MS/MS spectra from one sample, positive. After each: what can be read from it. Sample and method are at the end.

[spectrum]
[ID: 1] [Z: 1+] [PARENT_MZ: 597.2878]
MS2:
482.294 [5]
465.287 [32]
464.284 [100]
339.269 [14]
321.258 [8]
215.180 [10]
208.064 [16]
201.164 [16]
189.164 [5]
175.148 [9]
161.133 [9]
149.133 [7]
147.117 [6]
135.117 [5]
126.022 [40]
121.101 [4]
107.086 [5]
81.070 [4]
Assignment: Composition C26H49N2O9S2+; not identified further. Observed at 2.7 min.

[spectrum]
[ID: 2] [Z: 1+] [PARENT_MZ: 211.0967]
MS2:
166.159 [4]
164.116 [4]
150.063 [11]
149.133 [3]
149.060 [100] [C9H9O2+ loss of C2H6O2]
146.105 [3]
136.120 [4]
133.101 [2]
107.086 [4] [C8H11+ loss of C3H4O4]
106.037 [4]
105.034 [54] [C7H5O+ loss of C4H10O3]
96.089 [2]
95.086 [4] [C7H11+ loss of C4H4O4]
95.049 [3]
93.070 [4]
83.086 [3]
81.070 [4]
69.070 [3]
Assignment: Tentatively 2-(2-Hydroxyethoxy)ethyl benzoate, O=C(OCCOCCO)c1ccccc1 or a related isomer (C11H14O4, [M+H]+). Observed at 2.7 min.
Candidates for C11H14O4 [M+H]+, with the chance of each: 2-(2-Hydroxyethoxy)ethyl benzoate, O=C(OCCOCCO)c1ccccc1 43%; none of these 57%

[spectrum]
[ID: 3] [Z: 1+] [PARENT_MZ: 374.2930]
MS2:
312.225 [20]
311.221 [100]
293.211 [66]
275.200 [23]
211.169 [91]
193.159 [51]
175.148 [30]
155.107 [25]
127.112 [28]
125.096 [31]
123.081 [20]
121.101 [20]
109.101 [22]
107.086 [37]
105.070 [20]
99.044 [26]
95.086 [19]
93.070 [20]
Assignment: Fragments with one fitting formula: 127.112 C8H15O+, 125.096 C8H13O+, 123.081 C8H11O+, 121.101 C9H13+, 109.101 C8H13+, 107.086 C8H11+, 105.070 C8H9+, 99.044 C5H7O2+, 95.086 C7H11+, 93.070 C7H9+. Observed at 2.7 min.

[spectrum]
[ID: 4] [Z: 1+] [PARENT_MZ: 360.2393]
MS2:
143.107 [37] [C8H15O2+]
125.096 [48] [C8H13O+]
121.101 [17] [C9H13+]
121.065 [24] [C8H9O+]
109.101 [18] [C8H13+]
107.086 [32] [C8H11+]
101.060 [54] [C5H9O2+]
97.101 [17] [C7H13+]
95.086 [23] [C7H11+]
93.070 [20] [C7H9+]
85.029 [100] [C4H5O2+]
83.086 [18] [C6H11+]
83.049 [37] [C5H7O+]
81.070 [22] [C6H9+]
71.050 [20] [C4H7O+]
59.050 [52] [C3H7O+]
57.034 [18] [C3H5O+]
55.055 [31] [C4H7+]
Assignment: Likely formula C18H30O6 ([M+NH4]+, ion C18H34NO6+). Observed at 2.7 min.

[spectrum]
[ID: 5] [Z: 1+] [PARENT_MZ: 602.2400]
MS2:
504.275 [13] [C26H43NNaO5S+ loss of H2O4S]
487.268 [12]
486.266 [35]
299.139 [16]
238.075 [14] [C8H16NO5S+]
184.028 [8] [C4H10NO5S+]
148.004 [100]
133.086 [5] [C6H13O3+]
131.070 [15] [C6H11O3+]
126.022 [8] [C2H8NO3S+]
125.096 [5] [C8H13O+]
121.101 [5] [C9H13+]
109.101 [6] [C8H13+]
109.065 [5] [C7H9O+]
107.085 [6] [C8H11+]
95.086 [5] [C7H11+]
89.060 [9] [C4H9O2+]
81.070 [6] [C6H9+]
Assignment: Tentatively taurodeoxycholic acid 3-sulfate, CC(CCC(=O)NCCS(=O)(=O)O)C1CCC2C3CCC4CC(OS(=O)(=O)O)CCC4(C)C3CC(O)C12C or a related isomer (C26H45NO9S2, [M+Na]+). Likely class: Steroids and steroid derivatives. This scan alone may not settle the call. Observed at 2.7 min.

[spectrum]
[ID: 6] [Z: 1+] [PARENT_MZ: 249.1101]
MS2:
249.110 [100] [C12H18NaO4+ precursor]
231.141 [2]
161.096 [2] [C11H13O+ loss of CH5NaO3]
150.115 [2]
147.117 [1] [C11H15+ loss of CH3NaO4]
135.092 [3]
124.087 [2]
121.102 [2] [C9H13+ loss of C3H5NaO4]
121.065 [1] [C8H9O+ loss of C4H9NaO3]
119.085 [2] [C9H11+ loss of C3H7NaO4]
107.086 [2] [C8H11+ loss of C4H7NaO4]
105.070 [2] [C8H9+ loss of C4H9NaO4]
99.044 [2] [C5H7O2+ loss of C7H11NaO2]
95.085 [2] [C7H11+ loss of C5H7NaO4]
93.070 [2] [C7H9+ loss of C5H9NaO4]
81.070 [2] [C6H9+ loss of C6H9NaO4]
69.070 [1] [C5H9+ loss of C7H9NaO4]
59.050 [1] [C3H7O+ loss of C9H11NaO3]
Assignment: Likely formula C12H18O4 ([M+Na]+, ion C12H18NaO4+). This scan alone may not settle the call. Observed at 2.7 min.

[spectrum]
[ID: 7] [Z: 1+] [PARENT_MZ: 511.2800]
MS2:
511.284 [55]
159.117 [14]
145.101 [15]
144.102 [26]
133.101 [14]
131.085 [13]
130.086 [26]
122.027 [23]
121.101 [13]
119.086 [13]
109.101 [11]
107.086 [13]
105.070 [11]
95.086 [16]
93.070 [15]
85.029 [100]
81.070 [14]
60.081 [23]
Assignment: Formula candidates: C29H39N2O6+ (94% of fragment height). Fragments with one fitting formula: 159.117 C12H15+, 145.101 C11H13+, 144.102 C7H14NO2+, 133.101 C10H13+, 131.085 C10H11+, 130.086 C6H12NO2+, 121.101 C9H13+, 119.086 C9H11+, 109.101 C8H13+, 107.086 C8H11+, 105.070 C8H9+, 95.086 C7H11+, 93.070 C7H9+, 85.029 C4H5O2+, 81.070 C6H9+, 60.081 C3H10N+. Possible markers: 85.029 (the acylcarnitine marker). Observed at 2.7 min.

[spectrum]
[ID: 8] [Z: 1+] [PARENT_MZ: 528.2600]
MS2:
430.296 [28] [C26H40NO4+ loss of H2O4S]
412.285 [29]
353.209 [32]
337.253 [38] [C24H33O+ loss of C2H9NO7S]
334.246 [24]
319.242 [27] [C24H31+]
316.235 [74]
315.232 [32] [C21H31O2+]
309.257 [33] [C23H33+]
298.224 [100]
297.221 [40] [C21H29O+]
159.117 [33] [C12H15+]
121.101 [24] [C9H13+]
111.081 [29] [C7H11O+]
107.086 [27] [C8H11+]
95.086 [25] [C7H11+]
81.070 [28] [C6H9+]
76.040 [35] [C2H6NO2+]
Assignment: Best ion formula, uncertain: C26H42NO8S+. This scan alone may not settle the call. Observed at 2.8 min.

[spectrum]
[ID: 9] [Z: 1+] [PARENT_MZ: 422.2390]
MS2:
387.202 [68] [C19H31O8+ loss of H2O + NH3]
269.175 [43] [C15H25O4+ loss of C4H11NO5]
245.138 [47] [C12H21O5+ loss of C7H15NO4]
231.123 [56] [C11H19O5+ loss of C8H17NO4]
229.144 [20] [C12H21O4+ loss of C7H15NO5]
227.128 [57] [C12H19O4+ loss of C7H17NO5]
217.107 [43] [C10H17O5+]
213.112 [100] [C11H17O4+]
199.096 [16] [C10H15O4+]
189.112 [29] [C9H17O4+]
175.097 [47] [C8H15O4+]
157.086 [23] [C8H13O3+]
143.070 [30] [C7H11O3+]
125.096 [28] [C8H13O+]
111.081 [31] [C7H11O+]
97.101 [17] [C7H13+]
83.086 [51] [C6H11+]
81.070 [16] [C6H9+]
Assignment: Best ion formula, uncertain: C19H36NO9+. Observed at 2.8 min.

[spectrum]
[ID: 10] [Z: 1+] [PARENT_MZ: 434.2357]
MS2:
400.205 [12]
399.202 [49] [C20H31O8+ loss of H2O + NH3]
245.138 [12] [C12H21O5+ loss of C8H15NO4]
243.123 [14] [C12H19O5+ loss of C8H17NO4]
231.123 [20] [C11H19O5+]
227.128 [21] [C12H19O4+]
214.116 [11]
213.112 [100] [C11H17O4+]
187.097 [11] [C9H15O4+]
175.097 [20] [C8H15O4+]
157.086 [10] [C8H13O3+]
141.091 [10] [C8H13O2+]
125.096 [13] [C8H13O+]
123.081 [33] [C8H11O+]
111.081 [13] [C7H11O+]
95.086 [17] [C7H11+]
83.086 [18] [C6H11+]
81.070 [15] [C6H9+]
Assignment: Best ion formula, uncertain: C20H36NO9+. Observed at 2.8 min.

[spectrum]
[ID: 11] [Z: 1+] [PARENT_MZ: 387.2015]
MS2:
387.201 [49] [C19H31O8+ precursor]
227.128 [40] [C12H19O4+ loss of C7H12O4]
189.112 [44] [C9H17O4+ loss of C10H14O4]
175.097 [31] [C8H15O4+]
143.071 [100] [C7H11O3+]
125.096 [87] [C8H13O+]
125.060 [24] [C7H9O2+]
111.081 [36] [C7H11O+]
107.086 [41] [C8H11+]
99.044 [26] [C5H7O2+]
97.101 [63] [C7H13+]
97.065 [31] [C6H9O+]
95.086 [25] [C7H11+]
93.070 [29] [C7H9+]
83.086 [75] [C6H11+]
81.070 [32] [C6H9+]
69.070 [57] [C5H9+]
55.055 [32] [C4H7+]
Assignment: Likely formula C19H30O8 ([M+H]+, ion C19H31O8+). Observed at 2.8 min.

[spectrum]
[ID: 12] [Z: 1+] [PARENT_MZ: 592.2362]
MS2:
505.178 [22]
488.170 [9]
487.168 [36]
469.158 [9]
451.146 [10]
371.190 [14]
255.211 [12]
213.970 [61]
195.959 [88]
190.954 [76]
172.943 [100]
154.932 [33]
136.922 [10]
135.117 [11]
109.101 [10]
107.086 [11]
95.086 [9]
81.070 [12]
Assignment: Fragments with one fitting formula: 135.117 C10H15+, 109.101 C8H13+, 107.086 C8H11+, 95.086 C7H11+, 81.070 C6H9+. Observed at 2.8 min.

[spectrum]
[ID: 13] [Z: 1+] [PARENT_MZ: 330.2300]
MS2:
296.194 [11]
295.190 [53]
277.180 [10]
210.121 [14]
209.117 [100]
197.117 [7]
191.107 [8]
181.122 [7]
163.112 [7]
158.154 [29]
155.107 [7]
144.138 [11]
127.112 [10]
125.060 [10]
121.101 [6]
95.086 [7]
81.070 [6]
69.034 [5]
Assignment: Composition C17H32NO5+; not identified further. Some main peaks are unassigned, so the spectrum may be mixed. Observed at 2.8 min.

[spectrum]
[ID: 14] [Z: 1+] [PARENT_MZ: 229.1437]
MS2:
229.144 [100] [C12H21O4+ precursor]
175.112 [14] [C12H15O+ loss of 3 H2O]
173.117 [18] [C9H17O3+ loss of C3H4O]
165.128 [32] [C11H17O+ loss of CH2O2 + H2O]
157.101 [11] [C12H13+ loss of H8O4]
155.107 [9] [C9H15O2+ loss of C3H6O2]
148.120 [9]
147.117 [63] [C11H15+ loss of CH6O4]
123.117 [13] [C9H15+ loss of C3H6O4]
121.101 [9] [C9H13+ loss of C3H8O4]
119.086 [14] [C9H11+ loss of C3H10O4]
109.101 [68] [C8H13+ loss of C4H8O4]
105.070 [11] [C8H9+ loss of C4H12O4]
91.054 [9] [C7H7+ loss of C5H14O4]
86.060 [10]
81.070 [21] [C6H9+ loss of C6H12O4]
67.055 [42] [C5H7+ loss of C7H14O4]
57.034 [9] [C3H5O+ loss of C9H16O3]
Assignment: Tentatively the lipid FA 12:2;O2 (C12H20O4, [M+H]+). Observed at 2.8 min.

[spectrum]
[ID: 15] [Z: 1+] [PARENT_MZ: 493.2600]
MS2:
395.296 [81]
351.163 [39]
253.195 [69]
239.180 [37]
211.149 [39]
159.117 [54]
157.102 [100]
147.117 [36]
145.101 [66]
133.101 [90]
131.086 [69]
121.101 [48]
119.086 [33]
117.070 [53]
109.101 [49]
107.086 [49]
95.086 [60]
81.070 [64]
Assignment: Formula candidates: C27H41O6S+ (100% of fragment height). Fragments with one fitting formula: 159.117 C12H15+, 157.102 C12H13+, 147.117 C11H15+, 145.101 C11H13+, 133.101 C10H13+, 131.086 C10H11+, 121.101 C9H13+, 119.086 C9H11+, 117.070 C9H9+, 109.101 C8H13+, 107.086 C8H11+, 95.086 C7H11+, 81.070 C6H9+. Observed at 2.8 min.

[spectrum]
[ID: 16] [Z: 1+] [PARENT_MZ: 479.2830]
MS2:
479.283 [100] [C27H43O5S+ precursor]
381.316 [22] [C27H41O+ loss of H2O4S]
351.163 [26] [C19H27O4S+ loss of C8H16O]
283.242 [17] [C21H31+ loss of C6H12O5S]
255.211 [28] [C19H27+]
253.195 [32] [C19H25+]
159.117 [28] [C12H15+]
157.102 [22] [C12H13+]
147.117 [18] [C11H15+]
145.101 [28] [C11H13+]
133.101 [44] [C10H13+]
127.112 [30] [C8H15O+]
121.101 [17] [C9H13+]
109.101 [40] [C8H13+]
99.081 [76] [C6H11O+]
95.086 [20] [C7H11+]
81.070 [89] [C6H9+]
69.070 [18] [C5H9+]
Assignment: Best ion formula, uncertain: C27H43O5S+. Observed at 2.8 min.

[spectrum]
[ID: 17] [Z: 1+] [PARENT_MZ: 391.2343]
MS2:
373.223 [83] [C19H33O7+ loss of H2O]
355.212 [27] [C19H31O6+ loss of 2 H2O]
245.138 [56] [C12H21O5+ loss of C7H14O3]
231.123 [30] [C11H19O5+ loss of C8H16O3]
227.128 [30] [C12H19O4+ loss of C7H16O4]
217.144 [26] [C11H21O4+ loss of C8H14O4]
213.112 [29] [C11H17O4+ loss of C8H18O4]
203.128 [23] [C10H19O4+ loss of C9H16O4]
189.112 [42] [C9H17O4+]
175.097 [55] [C8H15O4+]
157.086 [23] [C8H13O3+]
149.024 [74] [C8H5O3+]
129.091 [27] [C7H13O2+]
125.096 [72] [C8H13O+]
111.081 [48] [C7H11O+]
97.101 [50] [C7H13+]
83.086 [100] [C6H11+]
55.055 [35] [C4H7+]
Assignment: Best ion formula, uncertain: C19H35O8+. Observed at 2.8 min.

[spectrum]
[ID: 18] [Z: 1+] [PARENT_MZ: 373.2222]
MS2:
355.264 [16]
245.137 [25]
189.112 [31] [C9H17O4+ loss of C10H16O3]
175.097 [34] [C8H15O4+ loss of C11H18O3]
149.060 [14] [C9H9O2+]
129.091 [21] [C7H13O2+]
125.096 [64] [C8H13O+]
111.081 [46] [C7H11O+]
107.086 [27] [C8H11+]
99.044 [16] [C5H7O2+]
97.101 [53] [C7H13+]
93.070 [21] [C7H9+]
83.086 [100] [C6H11+]
81.070 [17] [C6H9+]
79.054 [14] [C6H7+]
69.070 [19] [C5H9+]
67.055 [14] [C5H7+]
55.055 [40] [C4H7+]
Assignment: Best ion formula, uncertain: C19H33O7+. Observed at 2.8 min.

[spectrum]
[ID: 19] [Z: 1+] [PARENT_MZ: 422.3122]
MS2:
351.254 [20] [C21H35O4+ loss of H9NO3]
277.216 [19] [C18H29O2+ loss of C3H15NO5]
270.178 [13]
269.175 [71]
230.147 [14]
229.144 [100] [C12H21O4+ loss of C9H23NO3]
227.128 [16] [C12H19O4+ loss of C9H25NO3]
177.128 [18] [C12H17O+]
173.118 [32] [C9H17O3+]
159.117 [17] [C12H15+]
155.107 [13] [C9H15O2+]
149.133 [20] [C11H17+]
131.070 [27] [C6H11O3+]
109.101 [31] [C8H13+]
95.086 [12] [C7H11+]
93.070 [18] [C7H9+]
81.070 [23] [C6H9+]
67.055 [24] [C5H7+]
Assignment: Likely the lipid MG 18:1;O3 (C21H40O7, [M+NH4]+). Observed at 2.8 min.

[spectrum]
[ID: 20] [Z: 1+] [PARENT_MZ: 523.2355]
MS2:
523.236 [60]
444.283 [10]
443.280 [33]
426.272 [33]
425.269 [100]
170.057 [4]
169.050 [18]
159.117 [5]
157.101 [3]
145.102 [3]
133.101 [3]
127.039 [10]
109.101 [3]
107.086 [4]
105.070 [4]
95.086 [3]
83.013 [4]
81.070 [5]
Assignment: Mass differences fit SO3 to 443.280. Fragments with one fitting formula: 159.117 C12H15+, 127.039 C6H7O3+. Observed at 2.8 min.

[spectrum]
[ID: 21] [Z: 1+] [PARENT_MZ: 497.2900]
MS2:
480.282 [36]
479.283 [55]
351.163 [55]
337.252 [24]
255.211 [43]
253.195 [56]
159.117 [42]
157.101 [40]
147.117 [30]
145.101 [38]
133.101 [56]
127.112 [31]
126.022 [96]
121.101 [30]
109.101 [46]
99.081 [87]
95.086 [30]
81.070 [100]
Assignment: Fragments with one fitting formula: 159.117 C12H15+, 157.101 C12H13+, 147.117 C11H15+, 145.101 C11H13+, 133.101 C10H13+, 121.101 C9H13+, 109.101 C8H13+, 99.081 C6H11O+, 95.086 C7H11+, 81.070 C6H9+. Observed at 2.8 min.

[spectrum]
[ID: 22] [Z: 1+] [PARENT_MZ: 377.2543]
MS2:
360.249 [18]
359.244 [72] [C19H35O6+ loss of H2O]
218.147 [10]
217.144 [89] [C11H21O4+ loss of C8H16O3]
199.133 [15] [C11H19O3+ loss of C8H18O4]
153.091 [12] [C9H13O2+]
143.107 [35] [C8H15O2+]
125.096 [100] [C8H13O+]
123.081 [10] [C8H11O+]
107.086 [37] [C8H11+]
97.101 [75] [C7H13+]
95.086 [14] [C7H11+]
93.070 [11] [C7H9+]
83.086 [27] [C6H11+]
81.070 [20] [C6H9+]
79.055 [21] [C6H7+]
67.055 [14] [C5H7+]
55.055 [31] [C4H7+]
Assignment: Best ion formula, uncertain: C19H37O7+. Observed at 2.9 min.

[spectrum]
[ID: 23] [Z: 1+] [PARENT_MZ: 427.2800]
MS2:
255.211 [43] [C19H27+ loss of C3H12N2O6]
159.117 [41] [C12H15+]
147.117 [29] [C11H15+]
145.101 [35] [C11H13+]
133.101 [30] [C10H13+]
131.086 [22] [C10H11+]
127.076 [32] [C7H11O2+]
121.101 [24] [C9H13+]
119.086 [24] [C9H11+]
109.065 [32] [C7H9O+]
107.086 [33] [C8H11+]
105.070 [23] [C8H9+]
99.044 [30] [C5H7O2+]
95.086 [31] [C7H11+]
93.070 [30] [C7H9+]
85.029 [24] [C4H5O2+]
81.070 [40] [C6H9+]
59.050 [100] [C3H7O+]
Assignment: Likely formula C22H38N2O6 ([M+H]+, ion C22H39N2O6+). This scan alone may not settle the call. Observed at 2.9 min.

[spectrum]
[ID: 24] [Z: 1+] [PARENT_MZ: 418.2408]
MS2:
383.205 [13] [C24H31O2S+ loss of H2O + NH3]
225.113 [13]
207.102 [10] [C12H15O3+]
193.086 [9] [C11H13O3+]
184.170 [18] [C11H22NO+]
150.063 [81]
149.060 [100] [C9H9O2+]
141.091 [9] [C8H13O2+]
125.096 [10] [C8H13O+]
123.080 [13] [C8H11O+]
122.027 [12] [C3H8NO2S+]
107.086 [9] [C8H11+]
105.034 [11] [C7H5O+]
99.044 [66] [C5H7O2+]
95.086 [20] [C7H11+]
89.060 [30]
81.070 [12] [C6H9+]
71.050 [20] [C4H7O+]
Assignment: Best ion formula, uncertain: C24H36NO3S+. Another ion of the same compound would help confirm this. Observed at 2.9 min.

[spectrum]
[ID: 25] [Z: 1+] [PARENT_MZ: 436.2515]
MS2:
436.250 [42] [C24H38NO4S+ precursor]
419.225 [41] [C24H35O4S+ loss of NH3]
316.235 [18]
315.232 [77] [C21H31O2+ loss of C3H7NO2S]
298.224 [21]
297.221 [100] [C21H29O+ loss of C3H9NO3S]
279.210 [52] [C21H27+ loss of C3H11NO4S]
245.139 [22]
227.128 [18] [C12H19O4+]
189.113 [23] [C9H17O4+]
161.133 [31] [C12H17+]
159.117 [27] [C12H15+]
125.096 [26] [C8H13O+]
122.027 [83] [C3H8NO2S+]
121.101 [21] [C9H13+]
107.086 [19] [C8H11+]
95.086 [21] [C7H11+]
81.070 [19] [C6H9+]
Assignment: [M+H]+ of C24H37NO4S; best candidate, uncertain: CC(=O)C1C(SCC(N)C(=O)O)CC2C3CC=C4CC(O)CCC4(C)C3CCC21C. Observed at 2.9 min.
Candidates for C24H37NO4S [M+H]+, with the chance of each: CC(=O)C1C(SCC(N)C(=O)O)CC2C3CC=C4CC(O)CCC4(C)C3CCC21C 52%; none of these 48%

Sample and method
Organism: Homo sapiens
Instrument: Q Exactive
Extract: ethanol-water (9:1)
Material: feces
Method: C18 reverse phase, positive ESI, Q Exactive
Time: day 7
